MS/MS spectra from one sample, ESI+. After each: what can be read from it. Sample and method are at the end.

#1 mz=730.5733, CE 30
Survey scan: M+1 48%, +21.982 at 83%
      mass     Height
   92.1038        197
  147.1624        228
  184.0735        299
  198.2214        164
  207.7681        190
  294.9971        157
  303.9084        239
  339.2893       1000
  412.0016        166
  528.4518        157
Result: Best ion formula, uncertain: C41H81NO7P+. RT 193 s.

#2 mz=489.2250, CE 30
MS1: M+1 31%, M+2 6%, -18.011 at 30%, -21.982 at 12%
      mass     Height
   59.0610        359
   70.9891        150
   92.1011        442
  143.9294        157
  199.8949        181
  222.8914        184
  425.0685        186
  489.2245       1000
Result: The ion is C28H34NaO6+. Another ion of the same compound would help confirm this. Much of the strong signal is not assigned to this ion. RT 207 s.

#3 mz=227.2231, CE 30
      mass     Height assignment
   84.0814       1000  C5H10N+
   86.0468        149
  123.0806        330
  127.1231        342 C7H15N2+
  135.0805        203
  139.1225        346 C8H15N2+
  143.1541        274 C8H19N2+
  149.0233        648
  169.0854        187
  227.2220        297 precursor
Result: Best ion formula, uncertain: C12H27N4+. (p = 0.63) The spectrum may be mixed. RT 198 s.
Chance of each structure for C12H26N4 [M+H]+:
- 0.13 1,5,9,13-tetrazacyclohexadec-13-ene, C1=NCCCNCCCNCCCNCC1
- 0.10 1,4,8,11-tetrazabicyclo[6.6.2]hexadecane, C1CNCCN2CCCNCCN(C1)CC2
- 0.06 1,5,8,12-tetrazabicyclo[10.2.2]hexadecane, C1CNCCNCCCN2CCN(C1)CC2
- 0.71 other

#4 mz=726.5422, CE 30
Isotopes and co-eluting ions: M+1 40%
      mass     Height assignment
   57.0707        529    C4H9+
   69.0706        586    C5H9+
   81.0704        769    C6H9+
   92.1024       1000
   93.0702        839    C7H9+
  107.0862        490   C8H11+
Result: Best ion formula, uncertain: C41H77NO7P+. (p = 0.85). RT 186 s.

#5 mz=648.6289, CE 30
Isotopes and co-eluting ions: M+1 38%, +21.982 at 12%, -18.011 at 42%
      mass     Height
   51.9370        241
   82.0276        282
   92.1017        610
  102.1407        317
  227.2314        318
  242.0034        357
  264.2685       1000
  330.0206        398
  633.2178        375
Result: Likely the lipid Cer 42:1;O3 (C42H83NO4, [M+H-H2O]+). Much of the strong signal is not assigned to this ion. RT 203 s.

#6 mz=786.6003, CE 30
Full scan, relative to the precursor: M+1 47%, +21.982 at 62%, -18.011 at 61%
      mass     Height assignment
   61.6670         78
   62.3998         81
   66.7809         75
  119.7576         81
  142.4925         78
  148.3938         79
  155.3928         89
  184.0733       1000 C5H15NO4P+
  238.5196         88
  321.5038         80
Result: The ion is C44H85NO8P+. Class: Glycerophospholipids. This scan alone may not settle the call. (p = 0.97). RT 205 s.

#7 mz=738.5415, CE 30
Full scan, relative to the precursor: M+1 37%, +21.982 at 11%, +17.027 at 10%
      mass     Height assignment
   67.0547        312    C5H7+
   81.0705        606    C6H9+
   92.1003        536
   92.1063        339
  119.0857        420   C9H11+
  121.1015        463   C9H13+
  203.1791        551  C15H23+
  280.2997        547 C19H38N+
  361.2729       1000
  378.2763        636 C19H41NO4P+
Result: Best ion formula, uncertain: C42H77NO7P+. (p = 0.86). RT 185 s.

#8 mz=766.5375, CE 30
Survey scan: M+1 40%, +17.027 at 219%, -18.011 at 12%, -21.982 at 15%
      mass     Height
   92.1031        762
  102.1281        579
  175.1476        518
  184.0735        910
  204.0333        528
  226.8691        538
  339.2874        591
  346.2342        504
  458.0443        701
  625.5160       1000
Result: Best ion formula, uncertain: C43H77NO8P+. RT 195 s.

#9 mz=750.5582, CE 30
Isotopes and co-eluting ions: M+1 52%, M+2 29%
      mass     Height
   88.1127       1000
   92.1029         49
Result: Candidate ion formulas, none certain: C47H77NO4P+ 0.14. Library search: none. RT 192 s.

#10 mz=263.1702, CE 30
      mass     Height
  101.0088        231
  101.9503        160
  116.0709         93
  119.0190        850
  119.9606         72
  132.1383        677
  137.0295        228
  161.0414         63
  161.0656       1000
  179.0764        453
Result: Formula: undetermined. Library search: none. The spectrum may be mixed. RT 193 s.

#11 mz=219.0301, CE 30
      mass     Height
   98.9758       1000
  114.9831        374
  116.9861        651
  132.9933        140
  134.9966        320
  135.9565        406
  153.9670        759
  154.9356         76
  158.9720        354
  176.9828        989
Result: Likely inorganic or metal-containing ion. (p = 0.80) The spectrum may be mixed. RT 201 s.

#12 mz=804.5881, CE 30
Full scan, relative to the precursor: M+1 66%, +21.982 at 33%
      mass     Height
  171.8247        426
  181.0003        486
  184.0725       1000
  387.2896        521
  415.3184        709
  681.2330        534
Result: Best ion formula, uncertain: C45H84NNaO7P+. Another ion of the same compound would help confirm this. RT 190 s.

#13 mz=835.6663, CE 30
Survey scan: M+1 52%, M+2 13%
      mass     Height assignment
   86.0970         90  C5H12N+
   92.1026         70
  125.0001         39
  184.0732       1000 C5H15NO4P+
Result: Likely formula C49H91N2O6P ([M+H]+, ion C49H92N2O6P+). This scan alone may not settle the call. (p = 0.81). RT 187 s.

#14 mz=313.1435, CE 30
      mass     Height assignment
   57.0705        173    C4H9+
   86.0127        137
   91.0547       1000    C7H7+
   92.1023        312
   95.0861        194   C7H11+
  149.0233        378  C8H5O3+
  200.8107        141
  303.8712        155
Result: Likely Benzyl butyl phthalate, CCCCOC(=O)c1ccccc1C(=O)OCc1ccccc1 or a close isomer (C19H20O4, [M+H]+). (p = 0.89) The spectrum may be mixed. RT 200 s.
Chance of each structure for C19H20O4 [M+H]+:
- 0.89 Benzyl butyl phthalate, CCCCOC(=O)c1ccccc1C(=O)OCc1ccccc1
- 0.11 other

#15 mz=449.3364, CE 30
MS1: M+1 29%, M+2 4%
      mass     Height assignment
   59.0612       1000  C2H7N2+
   92.1058         65
Result: Best ion formula, uncertain: C26H45N2O4+. This scan alone may not settle the call. (p = 0.70). RT 188 s.

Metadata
Species: Homo sapiens
Instrument: Thermo Q Exactive Orbitrap
Study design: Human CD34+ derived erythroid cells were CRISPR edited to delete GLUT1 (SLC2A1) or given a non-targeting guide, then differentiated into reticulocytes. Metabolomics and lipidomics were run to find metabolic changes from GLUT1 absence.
Material: cultured CD34+-derived reticulocytes
Extract: MeOH:MeCN:H2O (5:3:2)
Method: lipidomics, positive mode
Data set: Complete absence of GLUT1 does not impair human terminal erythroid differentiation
